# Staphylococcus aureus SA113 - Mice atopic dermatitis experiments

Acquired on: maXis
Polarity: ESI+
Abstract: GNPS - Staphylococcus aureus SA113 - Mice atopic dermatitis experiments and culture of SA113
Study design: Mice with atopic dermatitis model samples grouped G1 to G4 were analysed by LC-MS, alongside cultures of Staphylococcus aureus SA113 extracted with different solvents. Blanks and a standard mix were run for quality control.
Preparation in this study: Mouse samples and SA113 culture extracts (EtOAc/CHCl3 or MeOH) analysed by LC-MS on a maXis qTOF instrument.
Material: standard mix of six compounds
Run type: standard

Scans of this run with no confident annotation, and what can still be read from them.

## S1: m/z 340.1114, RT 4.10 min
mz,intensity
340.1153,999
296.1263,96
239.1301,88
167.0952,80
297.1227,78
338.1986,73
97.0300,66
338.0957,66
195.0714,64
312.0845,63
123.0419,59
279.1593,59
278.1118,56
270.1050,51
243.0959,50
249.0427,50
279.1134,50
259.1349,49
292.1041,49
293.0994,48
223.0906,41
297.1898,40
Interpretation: Tentative formulas, best first: C15H19FN3O3S+, score 0.46. Losses from the precursor: C2H4 to 312.0845, CO2 to 296.1263. Small ions: 97.0300 C5H5O2+.

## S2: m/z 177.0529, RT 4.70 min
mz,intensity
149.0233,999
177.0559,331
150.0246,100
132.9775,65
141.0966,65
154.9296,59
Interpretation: Tentative formulas, best first: C10H9O3+, score 0.62. Losses from the precursor: C2H4 to 149.0233.

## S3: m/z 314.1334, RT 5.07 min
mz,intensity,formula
268.0977,999,C16H14NO3+
269.1003,206,
286.1086,83,C16H16NO4+
212.1078,63,C14H14NO+
287.1138,27,
184.1127,21,
185.1234,20,
Interpretation: Likely Coumarin 314, CCOC(=O)c1cc2cc3c4c(c2oc1=O)CCCN4CCC3 (C18H19NO4, [M+H]+). Estimated probability 0.72.
Ranked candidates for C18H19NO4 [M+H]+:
  Coumarin 314, CCOC(=O)c1cc2cc3c4c(c2oc1=O)CCCN4CCC3: 0.72
  other: 0.28

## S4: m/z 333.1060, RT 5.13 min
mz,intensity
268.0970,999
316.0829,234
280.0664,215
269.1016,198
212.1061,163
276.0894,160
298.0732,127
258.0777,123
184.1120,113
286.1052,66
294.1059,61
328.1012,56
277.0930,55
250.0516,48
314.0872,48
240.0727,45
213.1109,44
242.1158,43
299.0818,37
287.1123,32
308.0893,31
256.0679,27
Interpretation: Likely metal adduct ion. Estimated probability 0.62.

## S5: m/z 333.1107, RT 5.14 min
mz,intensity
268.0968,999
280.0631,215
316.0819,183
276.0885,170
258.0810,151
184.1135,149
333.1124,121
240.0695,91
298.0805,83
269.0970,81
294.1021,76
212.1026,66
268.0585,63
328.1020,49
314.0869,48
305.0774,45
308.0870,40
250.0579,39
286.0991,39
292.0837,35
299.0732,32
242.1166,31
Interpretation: Likely metal adduct ion. Estimated probability 0.62.

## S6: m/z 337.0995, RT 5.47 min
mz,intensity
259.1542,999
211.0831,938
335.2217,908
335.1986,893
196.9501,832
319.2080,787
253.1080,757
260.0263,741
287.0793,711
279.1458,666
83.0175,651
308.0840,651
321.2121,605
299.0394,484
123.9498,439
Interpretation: Ion formula probably C18H18NaO5+. This ion alone may not settle the call.

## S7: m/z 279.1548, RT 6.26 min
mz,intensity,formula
149.0243,999,C8H5O3+
150.0289,178,
205.0839,176,
279.1585,165,C16H23O4+ (precursor)
223.0983,67,C12H15O4+
167.0293,61,
148.9988,50,
224.1053,44,
277.1306,44,
137.0629,40,
141.0970,40,
244.9353,38,
277.1725,37,
235.0980,36,
190.0435,27,
163.1512,26,
109.1002,26,
257.1227,20,
Interpretation: Likely formula C16H22O4 ([M+H]+, ion C16H23O4+). Class: Benzene and substituted derivatives. This scan alone may not settle the call. Estimated probability 0.93.
Ranked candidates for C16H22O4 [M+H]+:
  Dibutyl phthalate, CCCCOC(=O)c1ccccc1C(=O)OCCCC: 0.10
  Butyl isobutyl phthalate, CCCCOC(=O)c1ccccc1C(=O)OCC(C)C: 0.06
  other: 0.84

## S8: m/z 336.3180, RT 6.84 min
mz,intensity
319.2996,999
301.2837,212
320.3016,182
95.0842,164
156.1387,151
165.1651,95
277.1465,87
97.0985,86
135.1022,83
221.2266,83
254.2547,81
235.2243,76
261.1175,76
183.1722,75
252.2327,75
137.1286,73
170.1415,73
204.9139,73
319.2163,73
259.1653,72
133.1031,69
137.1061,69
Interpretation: Losses from the precursor: H2O + NH3 to 301.2837.
